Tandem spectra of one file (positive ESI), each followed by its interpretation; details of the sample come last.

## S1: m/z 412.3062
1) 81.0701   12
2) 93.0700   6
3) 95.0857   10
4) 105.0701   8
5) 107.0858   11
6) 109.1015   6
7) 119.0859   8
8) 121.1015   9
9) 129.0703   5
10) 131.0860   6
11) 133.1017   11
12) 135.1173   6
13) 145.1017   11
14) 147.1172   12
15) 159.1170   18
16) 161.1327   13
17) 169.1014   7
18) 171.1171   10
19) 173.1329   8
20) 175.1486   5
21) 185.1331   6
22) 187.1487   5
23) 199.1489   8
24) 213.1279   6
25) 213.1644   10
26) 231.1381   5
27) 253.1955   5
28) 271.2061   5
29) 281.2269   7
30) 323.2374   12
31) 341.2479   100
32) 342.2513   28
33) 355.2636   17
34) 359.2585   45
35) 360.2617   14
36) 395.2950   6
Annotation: [M+NH4]+ of C23H38O5; best candidate, uncertain: Norcholic acid, CC(CC(=O)O)C1CCC2C3C(O)CC4CC(O)CCC4(C)C3CC(O)C12C. Class: Steroids and steroid derivatives. Elutes at 3.9 min.
Assigned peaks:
- m/z 81.0701 C6H9+
- m/z 93.0700 C7H9+
- m/z 95.0857 C7H11+
- m/z 105.0701 C8H9+
- m/z 107.0858 C8H11+
- m/z 109.1015 C8H13+
- m/z 119.0859 C9H11+
- m/z 121.1015 C9H13+
- m/z 129.0703 C10H9+
- m/z 131.0860 C10H11+
- m/z 133.1017 C10H13+
- m/z 135.1173 C10H15+
- m/z 145.1017 C11H13+
- m/z 147.1172 C11H15+
- m/z 159.1170 C12H15+
- m/z 161.1327 C12H17+
- m/z 169.1014 C13H13+
- m/z 171.1171 C13H15+
- m/z 173.1329 C13H17+
- m/z 175.1486 C13H19+
- m/z 185.1331 C14H17+
- m/z 187.1487 C14H19+
- m/z 199.1489 C15H19+
- m/z 213.1279 C15H17O+
- m/z 213.1644 C16H21+
- m/z 281.2269 C21H29+
- m/z 323.2374 C23H31O+
- m/z 341.2479 C23H33O2+
- m/z 359.2585 C23H35O3+
Ranked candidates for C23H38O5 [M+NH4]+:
- Norcholic acid, CC(CC(=O)O)C1CCC2C3C(O)CC4CC(O)CCC4(C)C3CC(O)C12C (52%)
- CC(CCC(=O)O)C1CCC2C1C(O)CC1C2C(O)CC2CC(O)CCC21C (8%)
- CC(CCC(=O)O)C1CCC2C3C(O)CC4CC(O)CCC4C3CC(O)C12C (5%)
- Noravicholic acid, CC(CC(=O)O)C1C(O)CC2C3C(O)CC4CC(O)CCC4(C)C3CCC21C (4%)
- CC(CCC(=O)O)C1C(O)CC2C1CCC1C2C(O)CC2CC(O)CCC21C (4%)
- something else (27%)

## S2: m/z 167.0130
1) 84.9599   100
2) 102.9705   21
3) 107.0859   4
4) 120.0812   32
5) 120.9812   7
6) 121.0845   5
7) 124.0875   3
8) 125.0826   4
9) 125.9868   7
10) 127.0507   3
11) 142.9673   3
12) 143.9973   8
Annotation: Likely calcium adduct ion: CaC5H7N2O2+. Elutes at 3.9 min.

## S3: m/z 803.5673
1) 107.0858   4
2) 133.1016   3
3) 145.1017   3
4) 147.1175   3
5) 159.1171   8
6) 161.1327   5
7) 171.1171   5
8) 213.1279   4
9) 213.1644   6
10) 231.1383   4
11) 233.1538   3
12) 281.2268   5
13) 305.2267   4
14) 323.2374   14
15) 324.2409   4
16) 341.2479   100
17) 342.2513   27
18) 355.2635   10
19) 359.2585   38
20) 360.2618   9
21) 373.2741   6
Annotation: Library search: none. Formula: undetermined. Small ions: 161.1327 C12H17+, 159.1171 C12H15+. Elutes at 3.9 min.

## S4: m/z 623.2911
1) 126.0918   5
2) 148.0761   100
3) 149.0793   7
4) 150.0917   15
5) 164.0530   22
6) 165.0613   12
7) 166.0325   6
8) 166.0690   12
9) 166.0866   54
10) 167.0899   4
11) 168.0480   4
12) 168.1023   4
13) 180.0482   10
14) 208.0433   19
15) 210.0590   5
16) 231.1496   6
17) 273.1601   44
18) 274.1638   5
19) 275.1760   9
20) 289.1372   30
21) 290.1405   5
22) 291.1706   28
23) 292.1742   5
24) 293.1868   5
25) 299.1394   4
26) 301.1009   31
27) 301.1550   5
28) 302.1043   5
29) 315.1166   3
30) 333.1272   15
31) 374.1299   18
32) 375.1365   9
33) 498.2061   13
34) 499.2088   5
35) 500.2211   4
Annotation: Tentative composition C33H43N4O6S+. Elutes at 3.9 min.
Assigned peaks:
- m/z 126.0918 C7H12NO+
- m/z 148.0761 C9H10NO+
- m/z 150.0917 C9H12NO+
- m/z 164.0530 C9H10NS+
- m/z 166.0325 C8H8NOS+
- m/z 166.0690 C9H12NS+
- m/z 166.0866 C9H12NO2+
- m/z 168.1023 C9H14NO2+
- m/z 180.0482 C9H10NOS+
- m/z 208.0433 C10H10NO2S+
- m/z 210.0590 C10H12NO2S+
- m/z 231.1496 C14H19N2O+
- m/z 273.1601 C16H21N2O2+
- m/z 275.1760 C16H23N2O2+
- m/z 289.1372 C16H21N2OS+
- m/z 291.1706 C16H23N2O3+
- m/z 293.1868 C16H25N2O3+
- m/z 374.1299 C19H22N2O4S+•
- m/z 498.2061 C26H32N3O5S+

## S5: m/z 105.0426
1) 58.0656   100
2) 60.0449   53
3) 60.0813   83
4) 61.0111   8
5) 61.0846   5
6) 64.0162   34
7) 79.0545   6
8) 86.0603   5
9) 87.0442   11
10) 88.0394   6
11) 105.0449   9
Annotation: Ion formula C4H6N2Na+; adduct and structure open. Another ion of the same compound would help confirm this. Elutes at 3.9 min.

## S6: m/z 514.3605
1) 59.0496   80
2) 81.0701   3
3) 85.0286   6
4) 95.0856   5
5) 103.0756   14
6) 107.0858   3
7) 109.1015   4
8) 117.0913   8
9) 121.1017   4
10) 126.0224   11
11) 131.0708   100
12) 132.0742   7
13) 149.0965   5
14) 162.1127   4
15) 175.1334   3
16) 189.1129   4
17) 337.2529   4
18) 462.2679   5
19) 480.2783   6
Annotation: Tentative composition C24H52NO10+. Elutes at 3.9 min.
Assigned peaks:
- m/z 59.0496 C3H7O+
- m/z 85.0286 C4H5O2+
- m/z 95.0856 C7H11+
- m/z 103.0756 C5H11O2+
- m/z 109.1015 C8H13+
- m/z 117.0913 C6H13O2+
- m/z 131.0708 C6H11O3+
- m/z 149.0965 C10H13O+
- m/z 189.1129 C9H17O4+

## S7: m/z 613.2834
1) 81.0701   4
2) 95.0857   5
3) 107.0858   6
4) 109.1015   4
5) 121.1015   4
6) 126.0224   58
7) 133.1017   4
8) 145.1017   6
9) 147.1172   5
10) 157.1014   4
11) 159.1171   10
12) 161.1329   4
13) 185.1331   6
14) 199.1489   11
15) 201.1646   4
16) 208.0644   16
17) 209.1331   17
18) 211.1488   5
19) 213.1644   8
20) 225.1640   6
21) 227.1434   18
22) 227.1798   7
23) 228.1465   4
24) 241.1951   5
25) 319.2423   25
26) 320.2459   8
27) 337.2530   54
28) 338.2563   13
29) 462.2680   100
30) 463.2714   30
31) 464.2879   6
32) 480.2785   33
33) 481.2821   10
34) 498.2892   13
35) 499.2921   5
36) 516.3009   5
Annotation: Ion formula C26H49N2O10S2+; adduct and structure open. Class: Steroids and steroid derivatives. Elutes at 3.9 min.
Assigned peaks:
- m/z 81.0701 C6H9+
- m/z 95.0857 C7H11+
- m/z 107.0858 C8H11+
- m/z 109.1015 C8H13+
- m/z 126.0224 C2H8NO3S+
- m/z 145.1017 C11H13+
- m/z 147.1172 C11H15+
- m/z 159.1171 C12H15+
- m/z 161.1329 C12H17+
- m/z 185.1331 C14H17+
- m/z 199.1489 C15H19+
- m/z 208.0644 C7H14NO4S+
- m/z 211.1488 C16H19+
- m/z 213.1644 C16H21+
- m/z 225.1640 C17H21+
- m/z 227.1434 C16H19O+
- m/z 227.1798 C17H23+
- m/z 241.1951 C18H25+
- m/z 516.3009 C26H46NO7S+

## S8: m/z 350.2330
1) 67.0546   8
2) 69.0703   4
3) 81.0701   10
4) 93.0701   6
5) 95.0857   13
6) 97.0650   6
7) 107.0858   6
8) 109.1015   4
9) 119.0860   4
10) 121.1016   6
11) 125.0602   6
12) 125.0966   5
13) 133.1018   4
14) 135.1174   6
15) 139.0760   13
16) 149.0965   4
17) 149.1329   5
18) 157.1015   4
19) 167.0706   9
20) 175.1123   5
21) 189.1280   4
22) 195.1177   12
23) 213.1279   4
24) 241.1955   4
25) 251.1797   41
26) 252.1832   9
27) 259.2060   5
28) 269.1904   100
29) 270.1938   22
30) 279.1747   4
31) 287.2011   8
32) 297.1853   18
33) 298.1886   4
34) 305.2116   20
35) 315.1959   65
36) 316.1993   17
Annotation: Tentatively CC(C)(O)c1ccc2c(c1)C(O)CC1C(C)(C(=O)O)CCCC21C or a related isomer (C20H28O4, [M+NH4]+). Elutes at 4.0 min.
Assigned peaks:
- m/z 67.0546 C5H7+
- m/z 81.0701 C6H9+
- m/z 93.0701 C7H9+
- m/z 95.0857 C7H11+
- m/z 97.0650 C6H9O+
- m/z 107.0858 C8H11+
- m/z 109.1015 C8H13+
- m/z 119.0860 C9H11+
- m/z 121.1016 C9H13+
- m/z 125.0602 C7H9O2+
- m/z 125.0966 C8H13O+
- m/z 133.1018 C10H13+
- m/z 135.1174 C10H15+
- m/z 139.0760 C8H11O2+
- m/z 149.0965 C10H13O+
- m/z 149.1329 C11H17+
- m/z 167.0706 C9H11O3+
- m/z 175.1123 C12H15O+
- m/z 189.1280 C13H17O+
- m/z 241.1955 C18H25+
- m/z 251.1797 C19H23+
- m/z 259.2060 C18H27O+
- m/z 269.1904 C19H25O+
- m/z 279.1747 C20H23O+
- m/z 287.2011 C19H27O2+
- m/z 297.1853 C20H25O2+
- m/z 305.2116 C19H29O3+
- m/z 315.1959 C20H27O3+
Ranked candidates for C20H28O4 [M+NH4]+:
- CC(C)(O)c1ccc2c(c1)C(O)CC1C(C)(C(=O)O)CCCC21C (27%)
- CC(CO)c1ccc2c(c1)C(O)CC1C(C)(C(=O)O)CCCC21C (12%)
- 1beta,7beta-Dihydroxydehydroabietic acid, CC(C)c1ccc2c(c1)C(O)CC1C(C)(C(=O)O)CCC(O)C21C (5%)
- CC(C)(O)c1ccc2c(c1)CCC1C(C)(C(=O)O)CCC(O)C21C (3%)
- CC(O)(CO)c1ccc2c(c1)CCC1C(C)(C(=O)O)CCCC21C (3%)
- something else (50%)

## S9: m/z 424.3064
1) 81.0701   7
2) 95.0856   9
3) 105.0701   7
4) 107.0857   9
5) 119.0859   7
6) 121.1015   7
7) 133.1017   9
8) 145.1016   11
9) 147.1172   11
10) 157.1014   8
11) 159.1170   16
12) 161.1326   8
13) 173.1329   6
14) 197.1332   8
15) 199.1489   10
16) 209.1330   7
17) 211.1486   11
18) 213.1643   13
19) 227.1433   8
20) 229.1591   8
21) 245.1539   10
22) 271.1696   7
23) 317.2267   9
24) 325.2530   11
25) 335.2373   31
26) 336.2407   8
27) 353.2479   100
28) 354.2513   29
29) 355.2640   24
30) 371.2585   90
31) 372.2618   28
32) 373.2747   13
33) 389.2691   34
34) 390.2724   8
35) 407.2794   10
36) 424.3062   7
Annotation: Likely 3-alpha-7-beta-12-keto, CC(CCC(=O)O)C1CCC2C3C(O)CC4CC(O)CCC4(C)C3CC(=O)C12C or a close isomer (C24H38O5, [M+NH4]+). Class: Steroids and steroid derivatives. Elutes at 4.0 min.
Assigned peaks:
- m/z 81.0701 C6H9+
- m/z 95.0856 C7H11+
- m/z 105.0701 C8H9+
- m/z 107.0857 C8H11+
- m/z 119.0859 C9H11+
- m/z 121.1015 C9H13+
- m/z 133.1017 C10H13+
- m/z 145.1016 C11H13+
- m/z 147.1172 C11H15+
- m/z 157.1014 C12H13+
- m/z 159.1170 C12H15+
- m/z 161.1326 C12H17+
- m/z 173.1329 C13H17+
- m/z 197.1332 C15H17+
- m/z 199.1489 C15H19+
- m/z 209.1330 C16H17+
- m/z 211.1486 C16H19+
- m/z 213.1643 C16H21+
- m/z 227.1433 C16H19O+
- m/z 229.1591 C16H21O+
- m/z 325.2530 C23H33O+
- m/z 335.2373 C24H31O+
- m/z 353.2479 C24H33O2+
- m/z 371.2585 C24H35O3+
- m/z 389.2691 C24H37O4+
- m/z 407.2794 C24H39O5+
- m/z 424.3062 C24H42NO5+ (precursor)
Ranked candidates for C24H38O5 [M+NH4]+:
- 3-alpha-7-beta-12-keto, CC(CCC(=O)O)C1CCC2C3C(O)CC4CC(O)CCC4(C)C3CC(=O)C12C (46%)
- CC(CCC(=O)O)C1CCC2C3C(=O)C(O)C4CC(O)CCC4(C)C3CCC12C (5%)
- 3alpha,12beta-Dihydroxy-11-oxo-5beta-cholan-24-oic Acid, CC(CCC(=O)O)C1CCC2C3CCC4CC(O)CCC4(C)C3C(=O)C(O)C12C (4%)
- CC(CCC(=O)O)C1CCC2C3OC(=O)CC4CC(O)CCC4(C)C3CCC12C (3%)
- CC(CCC(=O)O)C1CC(=O)C2C3CCC4CC(O)CCC4(C)C3CC(O)C12C (3%)
- something else (39%)

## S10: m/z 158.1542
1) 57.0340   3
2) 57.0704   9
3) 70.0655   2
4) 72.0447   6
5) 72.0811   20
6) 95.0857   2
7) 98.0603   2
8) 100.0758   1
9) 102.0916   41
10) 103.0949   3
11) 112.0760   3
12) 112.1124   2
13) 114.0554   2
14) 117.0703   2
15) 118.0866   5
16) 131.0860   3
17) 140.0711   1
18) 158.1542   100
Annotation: C9H20NO+; most likely C9H19NO as [M+H]+. No structure assigned. Elutes at 4.0 min.
Assigned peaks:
- m/z 57.0340 C3H5O+
- m/z 57.0704 C4H9+
- m/z 70.0655 C4H8N+
- m/z 72.0447 C3H6NO+
- m/z 72.0811 C4H10N+
- m/z 95.0857 C7H11+
- m/z 102.0916 C5H12NO+
- m/z 112.1124 C7H14N+
- m/z 158.1542 C9H20NO+ (precursor)
Ranked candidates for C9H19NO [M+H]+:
- N,N-dibutylformamide, CCCCN(C=O)CCCC (10%)
- something else (90%)

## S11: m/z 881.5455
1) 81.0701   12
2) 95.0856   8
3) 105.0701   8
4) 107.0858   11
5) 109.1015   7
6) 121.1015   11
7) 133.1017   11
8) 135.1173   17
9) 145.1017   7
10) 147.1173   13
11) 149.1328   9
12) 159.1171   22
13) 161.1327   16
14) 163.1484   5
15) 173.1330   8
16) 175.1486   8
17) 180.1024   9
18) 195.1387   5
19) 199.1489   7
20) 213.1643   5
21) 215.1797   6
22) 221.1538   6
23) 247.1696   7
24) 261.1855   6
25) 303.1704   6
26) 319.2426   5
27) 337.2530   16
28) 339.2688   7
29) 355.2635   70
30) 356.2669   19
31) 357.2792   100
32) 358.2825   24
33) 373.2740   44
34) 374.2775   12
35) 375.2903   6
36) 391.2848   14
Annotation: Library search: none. Formula: undetermined. Small ions: 173.1330 C13H17+, 163.1484 C12H19+, 161.1327 C12H17+, 159.1171 C12H15+, 149.1328 C11H17+, 147.1173 C11H15+, 145.1017 C11H13+, 135.1173 C10H15+, 133.1017 C10H13+, 121.1015 C9H13+, 109.1015 C8H13+, 107.0858 C8H11+, 105.0701 C8H9+, 95.0856 C7H11+, 81.0701 C6H9+. Elutes at 4.0 min.

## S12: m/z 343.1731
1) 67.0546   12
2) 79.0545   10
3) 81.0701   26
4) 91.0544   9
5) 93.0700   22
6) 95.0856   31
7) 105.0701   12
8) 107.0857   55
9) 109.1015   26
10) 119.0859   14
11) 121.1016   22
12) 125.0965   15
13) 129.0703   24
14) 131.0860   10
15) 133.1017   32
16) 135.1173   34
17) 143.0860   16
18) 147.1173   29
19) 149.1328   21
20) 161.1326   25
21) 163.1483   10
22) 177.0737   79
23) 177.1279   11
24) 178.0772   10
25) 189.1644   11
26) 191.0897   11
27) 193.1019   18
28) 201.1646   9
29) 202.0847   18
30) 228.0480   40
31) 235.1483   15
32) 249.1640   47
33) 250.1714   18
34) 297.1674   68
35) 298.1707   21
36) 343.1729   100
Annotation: Tentative composition C15H28NaO7+. Another ion of the same compound would help confirm this. Elutes at 4.0 min.
Assigned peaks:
- m/z 67.0546 C5H7+
- m/z 79.0545 C6H7+
- m/z 81.0701 C6H9+
- m/z 91.0544 C7H7+
- m/z 93.0700 C7H9+
- m/z 95.0856 C7H11+
- m/z 105.0701 C8H9+
- m/z 107.0857 C8H11+
- m/z 109.1015 C8H13+
- m/z 119.0859 C9H11+
- m/z 121.1016 C9H13+
- m/z 125.0965 C8H13O+
- m/z 129.0703 C10H9+
- m/z 131.0860 C10H11+
- m/z 133.1017 C10H13+
- m/z 135.1173 C10H15+
- m/z 143.0860 C11H11+
- m/z 147.1173 C11H15+
- m/z 149.1328 C11H17+
- m/z 161.1326 C12H17+
- m/z 163.1483 C12H19+
- m/z 177.1279 C12H17O+
- m/z 189.1644 C14H21+
- m/z 297.1674 C14H26NaO5+
- m/z 343.1729 C15H28NaO7+ (precursor)

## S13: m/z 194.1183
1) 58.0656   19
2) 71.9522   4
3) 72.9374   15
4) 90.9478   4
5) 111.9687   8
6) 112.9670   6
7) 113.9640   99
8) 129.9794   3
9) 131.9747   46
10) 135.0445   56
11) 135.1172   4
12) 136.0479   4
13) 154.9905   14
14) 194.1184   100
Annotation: Tentative composition C11H16NO2+. Elutes at 4.0 min.

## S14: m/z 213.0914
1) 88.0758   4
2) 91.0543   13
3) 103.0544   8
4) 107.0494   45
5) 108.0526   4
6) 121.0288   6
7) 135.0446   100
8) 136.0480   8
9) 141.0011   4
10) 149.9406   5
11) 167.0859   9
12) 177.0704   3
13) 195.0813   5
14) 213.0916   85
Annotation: [M+H]+ of C14H12O2; best candidate, uncertain: Pinosylvin, Oc1cc(O)cc(C=Cc2ccccc2)c1. Class: Stilbenes. Elutes at 4.0 min.
Assigned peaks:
- m/z 91.0543 C7H7+
- m/z 103.0544 C8H7+
- m/z 107.0494 C7H7O+
- m/z 121.0288 C7H5O2+
- m/z 135.0446 C8H7O2+
- m/z 167.0859 C13H11+
- m/z 195.0813 C14H11O+
- m/z 213.0916 C14H13O2+ (precursor)
Ranked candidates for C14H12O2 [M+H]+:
- Pinosylvin, Oc1cc(O)cc(C=Cc2ccccc2)c1 (61%)
- 2-phenyl-2,3-dihydro-1-benzofuran-4-ol, Oc1cccc2c1CC(c1ccccc1)O2 (4%)
- something else (35%)

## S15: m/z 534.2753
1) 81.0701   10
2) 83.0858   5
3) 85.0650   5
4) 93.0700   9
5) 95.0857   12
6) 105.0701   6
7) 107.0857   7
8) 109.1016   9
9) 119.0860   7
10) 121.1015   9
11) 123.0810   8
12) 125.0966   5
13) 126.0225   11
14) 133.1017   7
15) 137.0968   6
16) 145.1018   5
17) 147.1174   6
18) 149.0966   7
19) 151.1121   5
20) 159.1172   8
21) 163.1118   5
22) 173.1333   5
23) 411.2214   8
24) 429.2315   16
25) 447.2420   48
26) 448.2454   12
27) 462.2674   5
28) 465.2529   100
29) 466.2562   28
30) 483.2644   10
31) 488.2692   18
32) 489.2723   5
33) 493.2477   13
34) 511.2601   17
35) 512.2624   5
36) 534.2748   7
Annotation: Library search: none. Candidate ion formulas, none certain: C25H44NO9S+ (95% of fragment height). Losses from the precursor: CH2O2 to 488.2692. Small ions: 159.1172 C12H15+, 151.1121 C10H15O+, 149.0966 C10H13O+, 147.1174 C11H15+, 137.0968 C9H13O+, 133.1017 C10H13+, 123.0810 C8H11O+, 121.1015 C9H13+, 119.0860 C9H11+, 109.1016 C8H13+, 107.0857 C8H11+, 105.0701 C8H9+, 95.0857 C7H11+, 93.0700 C7H9+, 83.0858 C6H11+, 81.0701 C6H9+. Elutes at 4.1 min.

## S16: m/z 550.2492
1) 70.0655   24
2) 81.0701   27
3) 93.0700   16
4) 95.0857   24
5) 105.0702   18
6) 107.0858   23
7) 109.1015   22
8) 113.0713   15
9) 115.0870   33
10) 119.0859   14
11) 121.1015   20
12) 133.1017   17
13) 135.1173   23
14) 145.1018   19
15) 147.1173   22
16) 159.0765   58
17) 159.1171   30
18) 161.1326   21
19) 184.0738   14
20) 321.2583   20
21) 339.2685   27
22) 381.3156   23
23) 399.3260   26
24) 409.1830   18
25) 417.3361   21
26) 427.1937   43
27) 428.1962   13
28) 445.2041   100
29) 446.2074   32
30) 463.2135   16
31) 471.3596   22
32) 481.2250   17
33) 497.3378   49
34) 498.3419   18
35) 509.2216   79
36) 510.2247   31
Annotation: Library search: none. Formula: undetermined. Small ions: 161.1326 C12H17+, 159.1171 C12H15+, 159.0765 C6H11N2O3+, 147.1173 C11H15+, 145.1018 C11H13+, 135.1173 C10H15+, 133.1017 C10H13+, 121.1015 C9H13+, 119.0859 C9H11+, 115.0870 C5H11N2O+, 113.0713 C5H9N2O+, 109.1015 C8H13+, 107.0858 C8H11+, 105.0702 C8H9+, 95.0857 C7H11+, 93.0700 C7H9+, 81.0701 C6H9+, 70.0655 C4H8N+. Commonly read as 70.0655 (proline immonium), though other structures fit. Elutes at 4.1 min.

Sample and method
Sample origin: Mus musculus
Instrument: Q Exactive
Material: feces
Title: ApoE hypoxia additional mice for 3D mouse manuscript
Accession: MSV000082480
